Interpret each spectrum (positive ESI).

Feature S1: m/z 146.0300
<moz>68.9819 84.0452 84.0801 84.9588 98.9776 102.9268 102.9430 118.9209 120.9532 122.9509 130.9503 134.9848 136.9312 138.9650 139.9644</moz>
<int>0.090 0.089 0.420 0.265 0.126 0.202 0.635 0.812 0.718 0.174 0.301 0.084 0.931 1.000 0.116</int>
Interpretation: Likely inorganic or metal-containing ion. Retention 0.3 min.

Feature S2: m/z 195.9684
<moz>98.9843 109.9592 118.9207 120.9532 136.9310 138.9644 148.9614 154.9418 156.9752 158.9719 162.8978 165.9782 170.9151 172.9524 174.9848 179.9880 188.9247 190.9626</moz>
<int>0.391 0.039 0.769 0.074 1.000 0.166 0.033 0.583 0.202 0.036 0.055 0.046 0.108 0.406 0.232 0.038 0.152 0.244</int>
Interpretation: Likely inorganic or metal-containing ion. Retention 0.3 min.

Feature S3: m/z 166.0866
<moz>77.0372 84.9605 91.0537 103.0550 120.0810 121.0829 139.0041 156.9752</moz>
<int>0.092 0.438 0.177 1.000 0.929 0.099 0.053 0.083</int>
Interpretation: [M+H]+ of C9H11NO2, probably Phenylalanine, NC(Cc1ccccc1)C(=O)O. Likely class: Carboxylic acids and derivatives. Retention 0.5 min.
Annotated peaks: 91.0537 = C7H7+ benzyl/tropylium | 103.0550 = C8H7+ (CH5NO2 lost) | 120.0810 = C8H10N+ phenylalanine immonium
Structure candidates for C9H11NO2 [M+H]+, most likely first: Phenylalanine, NC(Cc1ccccc1)C(=O)O 0.90 | other 0.10

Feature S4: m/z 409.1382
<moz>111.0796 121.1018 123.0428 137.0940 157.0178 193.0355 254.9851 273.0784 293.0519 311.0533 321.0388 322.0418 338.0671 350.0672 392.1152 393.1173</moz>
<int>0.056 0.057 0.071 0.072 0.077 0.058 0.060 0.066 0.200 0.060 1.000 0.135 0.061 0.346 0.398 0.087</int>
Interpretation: Likely metal adduct ion. Retention 3.3 min.

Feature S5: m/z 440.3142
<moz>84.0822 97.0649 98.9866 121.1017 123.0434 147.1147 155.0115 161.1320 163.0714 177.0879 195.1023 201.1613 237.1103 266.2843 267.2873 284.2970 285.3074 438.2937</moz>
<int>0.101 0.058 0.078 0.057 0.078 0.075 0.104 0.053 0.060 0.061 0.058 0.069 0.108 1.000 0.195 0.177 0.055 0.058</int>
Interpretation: Ion formula probably C21H47NO6P+. Retention 6.5 min.
Annotated peaks: 97.0649 = C6H9O+ | 121.1017 = C9H13+ | 155.0115 = C3H8O5P+ | 161.1320 = C12H17+ | 266.2843 = C18H36N+ | 284.2970 = C18H38NO+

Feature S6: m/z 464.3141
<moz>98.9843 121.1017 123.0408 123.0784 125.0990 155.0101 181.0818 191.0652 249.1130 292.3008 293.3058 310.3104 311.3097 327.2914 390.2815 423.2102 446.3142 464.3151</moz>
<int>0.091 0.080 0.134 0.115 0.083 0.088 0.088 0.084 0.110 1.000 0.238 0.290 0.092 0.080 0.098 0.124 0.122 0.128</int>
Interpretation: Likely the lipid LPE O-18:2 (C23H46NO6P, [M+H]+). Retention 6.8 min.
Annotated peaks: 98.9843 = H4O4P+ | 121.1017 = C9H13+ | 155.0101 = C3H8O5P+ | 292.3008 = C20H38N+ | 310.3104 = C20H40NO+ | 327.2914 = C20H39O3+ | 464.3151 = precursor

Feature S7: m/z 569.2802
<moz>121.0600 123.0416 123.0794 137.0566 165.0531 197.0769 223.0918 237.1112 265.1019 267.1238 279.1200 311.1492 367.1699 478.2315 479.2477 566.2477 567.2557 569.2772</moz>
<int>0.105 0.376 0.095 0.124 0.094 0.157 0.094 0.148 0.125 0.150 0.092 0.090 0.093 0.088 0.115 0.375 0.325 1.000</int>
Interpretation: Ion formula probably C33H37N4O5+. A better scan would help confirm this. Retention 7.1 min.
Annotated peaks: 265.1019 = C21H13+ | 311.1492 = C17H19N4O2+ | 367.1699 = C26H23O2+ | 478.2315 = C27H32N3O5+ (C6H5N lost) | 479.2477 = C30H31N4O2+ (C3H6O3 lost) | 569.2772 = precursor

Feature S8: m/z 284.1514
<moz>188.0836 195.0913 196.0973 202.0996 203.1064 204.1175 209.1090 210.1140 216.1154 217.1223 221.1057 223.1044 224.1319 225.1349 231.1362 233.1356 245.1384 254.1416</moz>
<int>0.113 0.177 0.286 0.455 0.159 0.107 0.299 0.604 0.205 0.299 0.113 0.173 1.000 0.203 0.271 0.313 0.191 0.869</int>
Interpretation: Mass differences fit CH2O to 254.1416, C2H4O2 to 224.1319. Formula: undetermined. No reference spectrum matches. Retention 7.2 min.

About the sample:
Source: Ceratotherium simum simum
Instrument: maXis
Preparation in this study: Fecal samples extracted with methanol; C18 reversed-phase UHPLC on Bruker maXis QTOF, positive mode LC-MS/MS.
This injection: method: C18 UHPLC, Bruker maXis QTOF, positive mode; material: feces; extract: methanol
Data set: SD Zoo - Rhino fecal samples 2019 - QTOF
